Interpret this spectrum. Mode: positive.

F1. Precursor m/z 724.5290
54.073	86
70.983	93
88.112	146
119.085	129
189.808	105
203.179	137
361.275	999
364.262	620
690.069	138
Ion formula C41H75NO7P+; adduct and structure open. Likely class: Glycerophospholipids. A better scan would help confirm this. (p = 0.97).
Peaks:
- 88.112: C5H14N+
- 119.085: C9H11+
- 203.179: C15H23+
- 361.275: C23H37O3+
- 364.262: C18H39NO4P+

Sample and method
Sample origin: Homo sapiens
Mass spectrometer: Thermo Q Exactive Orbitrap
Run details: extract: butanol-methanol 1:1; material: prostate cancer cells; genotype: wild type control; strain: 22Rv1; condition: 22rv1_CTL; chromatography: Reversed phase; Acquity CSH C18 (100 x 2.1mm, 1.7um)
Data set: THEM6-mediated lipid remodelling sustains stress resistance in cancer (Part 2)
